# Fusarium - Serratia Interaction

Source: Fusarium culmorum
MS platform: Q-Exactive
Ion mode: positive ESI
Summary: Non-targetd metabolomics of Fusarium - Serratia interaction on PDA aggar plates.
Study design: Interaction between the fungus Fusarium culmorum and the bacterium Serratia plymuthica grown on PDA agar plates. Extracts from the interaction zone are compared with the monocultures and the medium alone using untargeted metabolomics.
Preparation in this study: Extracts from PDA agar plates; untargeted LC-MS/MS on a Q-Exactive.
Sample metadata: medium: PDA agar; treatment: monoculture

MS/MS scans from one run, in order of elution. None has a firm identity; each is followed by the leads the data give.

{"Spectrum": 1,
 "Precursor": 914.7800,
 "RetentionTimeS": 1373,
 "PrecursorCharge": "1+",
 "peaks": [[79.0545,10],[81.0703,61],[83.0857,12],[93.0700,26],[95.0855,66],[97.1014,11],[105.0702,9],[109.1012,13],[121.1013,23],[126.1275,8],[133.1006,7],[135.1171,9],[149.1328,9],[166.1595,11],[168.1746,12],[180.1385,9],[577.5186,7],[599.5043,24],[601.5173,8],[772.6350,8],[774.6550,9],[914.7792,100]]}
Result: Ion formula probably C57H104NO7+.
Peak formulas, by exact mass: m/z 79.0545 C6H7+; m/z 81.0703 C6H9+; m/z 83.0857 C6H11+; m/z 93.0700 C7H9+; m/z 95.0855 C7H11+; m/z 97.1014 C7H13+; m/z 105.0702 C8H9+; m/z 109.1012 C8H13+; m/z 121.1013 C9H13+; m/z 133.1006 C10H13+; m/z 135.1171 C10H15+; m/z 149.1328 C11H17+; m/z 166.1595 C11H20N+; m/z 168.1746 C11H22N+; m/z 180.1385 C11H18NO+; m/z 577.5186 C37H69O4+; m/z 599.5043 C39H67O4+; m/z 601.5173 C39H69O4+; m/z 914.7792 precursor

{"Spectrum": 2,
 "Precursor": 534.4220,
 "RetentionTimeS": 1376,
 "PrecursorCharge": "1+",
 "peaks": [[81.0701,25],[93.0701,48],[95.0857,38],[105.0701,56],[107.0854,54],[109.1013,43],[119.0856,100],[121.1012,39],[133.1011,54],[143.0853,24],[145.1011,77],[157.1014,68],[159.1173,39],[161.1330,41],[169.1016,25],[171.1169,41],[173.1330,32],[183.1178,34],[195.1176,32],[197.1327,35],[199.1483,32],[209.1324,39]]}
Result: By mass alone: 173.1330 C13H17+, 171.1169 C13H15+, 169.1016 C13H13+, 161.1330 C12H17+, 159.1173 C12H15+, 157.1014 C12H13+, 145.1011 C11H13+, 143.0853 C11H11+, 133.1011 C10H13+, 121.1012 C9H13+, 119.0856 C9H11+, 109.1013 C8H13+, 107.0854 C8H11+, 105.0701 C8H9+, 95.0857 C7H11+, 93.0701 C7H9+, 81.0701 C6H9+. No confident formula. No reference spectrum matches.

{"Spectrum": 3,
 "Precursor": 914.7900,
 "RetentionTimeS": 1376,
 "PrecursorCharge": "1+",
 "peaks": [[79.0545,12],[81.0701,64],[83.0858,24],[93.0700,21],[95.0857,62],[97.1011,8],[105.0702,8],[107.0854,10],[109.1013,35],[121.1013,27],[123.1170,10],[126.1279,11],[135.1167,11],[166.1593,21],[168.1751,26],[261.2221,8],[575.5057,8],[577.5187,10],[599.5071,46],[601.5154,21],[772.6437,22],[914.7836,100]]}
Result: By mass alone: 168.1751 C11H22N+, 166.1593 C11H20N+, 135.1167 C10H15+, 126.1279 C8H16N+, 123.1170 C9H15+, 121.1013 C9H13+, 109.1013 C8H13+, 107.0854 C8H11+, 105.0702 C8H9+, 97.1011 C7H13+, 95.0857 C7H11+, 93.0700 C7H9+, 83.0858 C6H11+, 81.0701 C6H9+, 79.0545 C6H7+. No confident formula. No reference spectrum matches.
